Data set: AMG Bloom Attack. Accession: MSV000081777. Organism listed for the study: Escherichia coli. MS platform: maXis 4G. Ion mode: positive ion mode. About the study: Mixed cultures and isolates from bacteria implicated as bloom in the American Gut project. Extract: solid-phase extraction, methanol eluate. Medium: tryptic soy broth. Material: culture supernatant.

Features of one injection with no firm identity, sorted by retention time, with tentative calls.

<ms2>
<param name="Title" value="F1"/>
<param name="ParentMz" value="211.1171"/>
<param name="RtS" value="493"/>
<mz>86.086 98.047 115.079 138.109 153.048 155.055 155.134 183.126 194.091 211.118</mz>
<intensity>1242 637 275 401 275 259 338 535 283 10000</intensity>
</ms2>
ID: Losses from the precursor: NH3 to 194.091, C4H8 to 155.055. No formula scored well. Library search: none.

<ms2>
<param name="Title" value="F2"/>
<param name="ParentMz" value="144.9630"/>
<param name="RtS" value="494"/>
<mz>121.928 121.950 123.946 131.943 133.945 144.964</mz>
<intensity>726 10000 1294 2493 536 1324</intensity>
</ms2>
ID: Likely inorganic or metal-containing ion. Estimated probability 0.80.

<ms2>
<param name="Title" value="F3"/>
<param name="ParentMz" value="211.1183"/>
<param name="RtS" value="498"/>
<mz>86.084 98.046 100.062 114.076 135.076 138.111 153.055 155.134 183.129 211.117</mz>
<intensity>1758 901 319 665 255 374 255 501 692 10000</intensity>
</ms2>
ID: No formula scored well. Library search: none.

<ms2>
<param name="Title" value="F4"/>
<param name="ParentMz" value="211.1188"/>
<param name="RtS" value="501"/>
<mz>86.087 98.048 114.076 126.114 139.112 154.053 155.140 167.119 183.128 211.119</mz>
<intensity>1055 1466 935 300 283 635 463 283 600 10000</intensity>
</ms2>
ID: Low-mass fragments fit 167.119 C9H15N2O+. No formula scored well. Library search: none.

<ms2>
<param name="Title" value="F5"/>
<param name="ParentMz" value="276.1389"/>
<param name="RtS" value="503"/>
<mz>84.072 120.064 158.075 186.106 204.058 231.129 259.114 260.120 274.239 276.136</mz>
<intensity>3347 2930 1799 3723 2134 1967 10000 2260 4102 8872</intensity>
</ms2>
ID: Low-mass fragments fit 120.064 C4H10NO3+. No formula scored well. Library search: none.

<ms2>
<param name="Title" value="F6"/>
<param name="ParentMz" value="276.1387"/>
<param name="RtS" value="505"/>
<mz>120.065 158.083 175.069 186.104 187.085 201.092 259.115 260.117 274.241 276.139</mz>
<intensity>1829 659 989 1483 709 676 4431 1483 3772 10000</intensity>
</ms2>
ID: Low-mass fragments fit 120.065 C4H10NO3+. No formula scored well. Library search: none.

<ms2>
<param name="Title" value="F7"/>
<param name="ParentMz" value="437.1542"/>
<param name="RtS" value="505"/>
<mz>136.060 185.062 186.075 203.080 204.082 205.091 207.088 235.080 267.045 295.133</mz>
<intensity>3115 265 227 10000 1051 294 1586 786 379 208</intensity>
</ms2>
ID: Candidate ion formulas, none certain: C24H25N2O4S+ 0.11. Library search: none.

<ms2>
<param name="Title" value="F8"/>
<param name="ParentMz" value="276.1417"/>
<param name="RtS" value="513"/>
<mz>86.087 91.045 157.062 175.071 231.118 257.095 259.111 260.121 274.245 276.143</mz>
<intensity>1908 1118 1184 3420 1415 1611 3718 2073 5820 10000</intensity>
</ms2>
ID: Losses from the precursor: CH3NO to 231.118. No formula scored well. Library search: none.

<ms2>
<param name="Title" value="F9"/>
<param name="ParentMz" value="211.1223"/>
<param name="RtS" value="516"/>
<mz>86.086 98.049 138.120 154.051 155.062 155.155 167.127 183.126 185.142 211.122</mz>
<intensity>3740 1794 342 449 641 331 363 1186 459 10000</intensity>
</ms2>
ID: Losses from the precursor: CO to 183.126. No formula scored well. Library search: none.

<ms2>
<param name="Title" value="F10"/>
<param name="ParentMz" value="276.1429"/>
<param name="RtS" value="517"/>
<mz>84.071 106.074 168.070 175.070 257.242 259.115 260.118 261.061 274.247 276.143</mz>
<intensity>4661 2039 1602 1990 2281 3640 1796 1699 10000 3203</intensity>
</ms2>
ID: Losses from the precursor: NH3 to 259.115. No formula scored well. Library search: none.

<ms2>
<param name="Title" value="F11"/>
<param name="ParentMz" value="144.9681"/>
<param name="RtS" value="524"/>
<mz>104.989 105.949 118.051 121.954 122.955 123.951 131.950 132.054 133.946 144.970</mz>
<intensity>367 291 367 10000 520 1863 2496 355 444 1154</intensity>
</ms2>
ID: Likely inorganic or metal-containing ion. Estimated probability 0.80.

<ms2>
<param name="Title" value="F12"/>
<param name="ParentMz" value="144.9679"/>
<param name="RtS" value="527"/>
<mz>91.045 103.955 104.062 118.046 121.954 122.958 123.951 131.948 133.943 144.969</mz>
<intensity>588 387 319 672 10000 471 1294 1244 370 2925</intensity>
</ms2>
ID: Likely inorganic or metal-containing ion. Estimated probability 0.80.

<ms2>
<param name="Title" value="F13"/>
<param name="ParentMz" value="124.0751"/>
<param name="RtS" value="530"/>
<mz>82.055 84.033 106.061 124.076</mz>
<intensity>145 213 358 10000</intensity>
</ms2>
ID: Best ion formula, uncertain: C7H10NO+.

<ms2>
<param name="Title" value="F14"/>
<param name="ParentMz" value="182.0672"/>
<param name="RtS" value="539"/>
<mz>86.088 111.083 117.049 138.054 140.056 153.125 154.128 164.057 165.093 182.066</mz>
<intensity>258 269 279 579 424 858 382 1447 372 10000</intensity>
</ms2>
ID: Losses from the precursor: H2O to 164.057, C2H2O to 140.056. No formula scored well. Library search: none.

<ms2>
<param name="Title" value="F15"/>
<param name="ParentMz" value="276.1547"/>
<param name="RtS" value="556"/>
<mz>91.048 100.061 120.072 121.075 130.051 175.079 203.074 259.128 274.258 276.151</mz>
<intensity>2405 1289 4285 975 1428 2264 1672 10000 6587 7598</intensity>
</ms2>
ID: Losses from the precursor: NH3 to 259.128. No formula scored well. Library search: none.

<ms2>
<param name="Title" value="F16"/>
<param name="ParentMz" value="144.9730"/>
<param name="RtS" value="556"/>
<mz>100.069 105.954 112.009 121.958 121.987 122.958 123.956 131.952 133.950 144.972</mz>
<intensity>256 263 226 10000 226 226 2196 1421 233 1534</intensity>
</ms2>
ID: Likely inorganic or metal-containing ion. Estimated probability 0.80.

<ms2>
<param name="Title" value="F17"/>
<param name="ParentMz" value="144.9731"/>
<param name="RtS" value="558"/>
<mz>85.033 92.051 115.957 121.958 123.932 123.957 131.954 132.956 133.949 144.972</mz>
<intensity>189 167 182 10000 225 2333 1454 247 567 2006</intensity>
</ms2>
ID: Likely inorganic or metal-containing ion. Estimated probability 0.80.

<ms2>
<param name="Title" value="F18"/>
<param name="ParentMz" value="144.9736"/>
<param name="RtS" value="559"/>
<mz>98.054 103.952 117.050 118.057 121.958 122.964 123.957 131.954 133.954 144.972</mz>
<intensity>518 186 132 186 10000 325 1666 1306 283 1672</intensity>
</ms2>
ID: Likely inorganic or metal-containing ion. Estimated probability 0.80.

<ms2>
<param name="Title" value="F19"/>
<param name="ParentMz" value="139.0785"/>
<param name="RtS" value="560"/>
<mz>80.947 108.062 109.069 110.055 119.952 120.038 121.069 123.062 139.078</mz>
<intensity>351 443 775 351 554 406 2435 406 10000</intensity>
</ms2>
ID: Losses from the precursor: H2O to 121.069, CH2O to 109.069. No formula scored well. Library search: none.

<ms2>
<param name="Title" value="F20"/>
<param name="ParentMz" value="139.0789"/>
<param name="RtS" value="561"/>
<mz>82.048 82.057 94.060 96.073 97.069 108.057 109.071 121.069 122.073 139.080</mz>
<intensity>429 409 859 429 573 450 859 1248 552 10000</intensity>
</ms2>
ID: Losses from the precursor: H2O to 121.069, C2H2O to 97.069, HNCO to 96.073. No formula scored well. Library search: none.

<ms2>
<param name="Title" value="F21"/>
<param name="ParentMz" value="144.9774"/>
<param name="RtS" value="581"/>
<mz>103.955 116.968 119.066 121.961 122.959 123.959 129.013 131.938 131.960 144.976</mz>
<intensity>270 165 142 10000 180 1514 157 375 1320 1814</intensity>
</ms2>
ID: Likely inorganic or metal-containing ion. Estimated probability 0.80.

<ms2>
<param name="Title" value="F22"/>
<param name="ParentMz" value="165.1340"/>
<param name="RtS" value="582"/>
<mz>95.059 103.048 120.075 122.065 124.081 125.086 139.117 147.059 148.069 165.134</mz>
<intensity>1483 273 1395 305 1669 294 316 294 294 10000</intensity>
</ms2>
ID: Losses from the precursor: C2H7N to 120.075. No formula scored well. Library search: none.

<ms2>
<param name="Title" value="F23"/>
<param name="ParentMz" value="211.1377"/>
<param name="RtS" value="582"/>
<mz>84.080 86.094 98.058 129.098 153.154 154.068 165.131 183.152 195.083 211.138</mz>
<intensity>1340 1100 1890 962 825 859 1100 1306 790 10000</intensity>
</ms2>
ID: Losses from the precursor: CH2O2 to 165.131. No formula scored well. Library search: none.

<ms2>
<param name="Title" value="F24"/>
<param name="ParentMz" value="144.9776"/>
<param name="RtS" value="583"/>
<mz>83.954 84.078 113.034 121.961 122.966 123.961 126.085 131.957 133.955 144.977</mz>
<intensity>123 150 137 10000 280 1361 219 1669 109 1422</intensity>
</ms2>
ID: Likely inorganic or metal-containing ion. Estimated probability 0.80.

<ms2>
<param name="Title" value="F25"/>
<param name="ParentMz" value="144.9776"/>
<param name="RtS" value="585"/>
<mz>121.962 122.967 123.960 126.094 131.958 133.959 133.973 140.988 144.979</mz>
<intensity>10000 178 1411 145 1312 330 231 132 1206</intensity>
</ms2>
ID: Likely inorganic or metal-containing ion. This scan alone may not settle the call. Estimated probability 0.78.

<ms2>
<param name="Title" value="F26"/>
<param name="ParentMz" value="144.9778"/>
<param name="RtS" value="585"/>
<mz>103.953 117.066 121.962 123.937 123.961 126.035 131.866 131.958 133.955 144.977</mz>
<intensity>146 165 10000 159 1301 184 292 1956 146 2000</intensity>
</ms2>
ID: Likely inorganic or metal-containing ion. Estimated probability 0.80.

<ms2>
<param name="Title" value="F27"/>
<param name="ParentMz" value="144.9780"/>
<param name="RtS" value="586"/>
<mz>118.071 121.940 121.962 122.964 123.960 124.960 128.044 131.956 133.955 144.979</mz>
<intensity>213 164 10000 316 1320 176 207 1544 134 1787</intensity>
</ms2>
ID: Likely inorganic or metal-containing ion. Estimated probability 0.80.

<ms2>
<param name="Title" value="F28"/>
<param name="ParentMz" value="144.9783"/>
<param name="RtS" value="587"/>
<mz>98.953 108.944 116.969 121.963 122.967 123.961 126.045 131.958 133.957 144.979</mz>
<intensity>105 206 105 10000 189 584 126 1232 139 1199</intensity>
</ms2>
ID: Likely inorganic or metal-containing ion. Estimated probability 0.80.

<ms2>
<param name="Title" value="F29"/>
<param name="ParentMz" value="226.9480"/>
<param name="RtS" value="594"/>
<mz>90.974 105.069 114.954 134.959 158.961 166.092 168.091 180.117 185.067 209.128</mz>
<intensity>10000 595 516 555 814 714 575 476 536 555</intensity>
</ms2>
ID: Likely inorganic or metal-containing ion. This scan alone may not settle the call. Estimated probability 0.73.

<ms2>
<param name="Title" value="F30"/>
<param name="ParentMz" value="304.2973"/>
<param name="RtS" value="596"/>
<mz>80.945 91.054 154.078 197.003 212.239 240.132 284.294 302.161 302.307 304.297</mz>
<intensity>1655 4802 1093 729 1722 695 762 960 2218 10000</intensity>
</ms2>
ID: Fragments: 212.239 C14H30N+, 91.054 C7H7+. [M]+ of C21H38N; a weak lead is Benzododecinium, CCCCCCCCCCCC[N+](C)(C)Cc1ccccc1 or something close to it.

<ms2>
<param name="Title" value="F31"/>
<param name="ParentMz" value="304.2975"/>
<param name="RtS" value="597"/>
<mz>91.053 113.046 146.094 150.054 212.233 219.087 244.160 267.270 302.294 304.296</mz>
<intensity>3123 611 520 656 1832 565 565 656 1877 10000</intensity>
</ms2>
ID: [M]+ of C21H38N; a weak lead is Benzododecinium, CCCCCCCCCCCC[N+](C)(C)Cc1ccccc1 or something close to it.

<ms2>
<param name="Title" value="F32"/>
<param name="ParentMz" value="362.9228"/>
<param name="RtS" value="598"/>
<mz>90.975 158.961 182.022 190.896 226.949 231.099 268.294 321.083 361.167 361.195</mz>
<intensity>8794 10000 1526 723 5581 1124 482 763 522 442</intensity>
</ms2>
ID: Likely inorganic or metal-containing ion. Estimated probability 0.80.

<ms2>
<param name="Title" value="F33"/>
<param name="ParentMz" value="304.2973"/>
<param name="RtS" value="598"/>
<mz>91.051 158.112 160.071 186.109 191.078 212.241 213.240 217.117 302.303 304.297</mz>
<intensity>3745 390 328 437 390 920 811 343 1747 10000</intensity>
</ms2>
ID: Best ion formula, uncertain: C21H38N+. This scan alone may not settle the call.

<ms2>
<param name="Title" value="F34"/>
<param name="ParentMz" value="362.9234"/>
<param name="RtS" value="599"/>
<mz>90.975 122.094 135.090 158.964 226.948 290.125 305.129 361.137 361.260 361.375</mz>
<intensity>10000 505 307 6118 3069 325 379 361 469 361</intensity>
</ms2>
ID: Likely inorganic or metal-containing ion. Estimated probability 0.80.
